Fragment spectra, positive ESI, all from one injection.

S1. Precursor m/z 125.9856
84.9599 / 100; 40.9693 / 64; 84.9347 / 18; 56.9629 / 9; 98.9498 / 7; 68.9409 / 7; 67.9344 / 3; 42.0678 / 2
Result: Reads as inorganic or metal-containing ion. Confidence 0.80. tR 0.1 min.

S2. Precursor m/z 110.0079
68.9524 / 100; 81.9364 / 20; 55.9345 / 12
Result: Reads as inorganic or metal-containing ion. Confidence 0.80. tR 0.1 min.

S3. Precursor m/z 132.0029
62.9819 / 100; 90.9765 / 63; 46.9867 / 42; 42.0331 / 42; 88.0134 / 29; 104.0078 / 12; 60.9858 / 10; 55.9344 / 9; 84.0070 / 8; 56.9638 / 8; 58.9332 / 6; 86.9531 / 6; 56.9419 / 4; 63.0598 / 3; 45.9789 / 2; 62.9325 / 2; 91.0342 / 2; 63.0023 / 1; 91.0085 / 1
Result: Reads as inorganic or metal-containing ion. Confidence 0.80. tR 0.1 min.

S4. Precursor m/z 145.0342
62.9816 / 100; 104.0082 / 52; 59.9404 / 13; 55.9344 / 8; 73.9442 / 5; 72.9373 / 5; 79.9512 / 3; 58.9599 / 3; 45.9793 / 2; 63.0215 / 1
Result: Reads as inorganic or metal-containing ion. This scan alone may not settle the call. Confidence 0.67. tR 0.2 min.

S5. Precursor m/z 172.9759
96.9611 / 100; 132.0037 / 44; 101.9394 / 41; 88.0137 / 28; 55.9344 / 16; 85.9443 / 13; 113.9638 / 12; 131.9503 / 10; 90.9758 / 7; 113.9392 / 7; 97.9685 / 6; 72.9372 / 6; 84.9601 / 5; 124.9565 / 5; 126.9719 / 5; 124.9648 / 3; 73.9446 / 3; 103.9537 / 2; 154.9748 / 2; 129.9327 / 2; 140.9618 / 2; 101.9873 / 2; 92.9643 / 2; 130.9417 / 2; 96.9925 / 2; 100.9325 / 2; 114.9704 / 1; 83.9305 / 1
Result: Reads as inorganic or metal-containing ion. Confidence 0.80. tR 0.3 min.

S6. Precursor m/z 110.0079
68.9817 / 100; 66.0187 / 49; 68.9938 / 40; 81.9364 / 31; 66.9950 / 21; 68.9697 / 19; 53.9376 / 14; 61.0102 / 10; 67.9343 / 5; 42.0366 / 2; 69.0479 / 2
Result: Best ion formula, uncertain: CH4NO5+. Some main peaks are unassigned, so the spectrum may be mixed. tR 0.4 min.

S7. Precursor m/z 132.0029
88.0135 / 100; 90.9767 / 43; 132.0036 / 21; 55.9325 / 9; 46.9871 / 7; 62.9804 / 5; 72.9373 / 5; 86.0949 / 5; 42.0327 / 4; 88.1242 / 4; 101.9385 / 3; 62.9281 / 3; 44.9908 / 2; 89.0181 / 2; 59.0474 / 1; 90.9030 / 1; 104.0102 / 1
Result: Reads as inorganic or metal-containing ion. This scan alone may not settle the call. Confidence 0.78. tR 0.8 min.

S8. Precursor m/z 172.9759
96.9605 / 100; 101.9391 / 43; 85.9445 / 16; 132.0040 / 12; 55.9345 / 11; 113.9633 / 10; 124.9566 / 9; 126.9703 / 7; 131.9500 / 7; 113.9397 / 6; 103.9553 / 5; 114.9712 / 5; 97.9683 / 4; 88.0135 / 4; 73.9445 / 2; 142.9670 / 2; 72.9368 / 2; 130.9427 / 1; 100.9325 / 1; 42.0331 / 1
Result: Reads as inorganic or metal-containing ion. Confidence 0.80. tR 1.0 min.

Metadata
Organism or sample type: Phaeobacter piscinae
Instrument: 6540 Q-TOF LC/MS
Study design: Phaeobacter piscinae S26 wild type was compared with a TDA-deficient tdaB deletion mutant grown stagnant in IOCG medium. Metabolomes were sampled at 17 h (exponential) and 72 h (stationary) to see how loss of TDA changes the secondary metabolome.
Strain: S26
Time: 17 h
Genome: PRJNA266107
Dataset: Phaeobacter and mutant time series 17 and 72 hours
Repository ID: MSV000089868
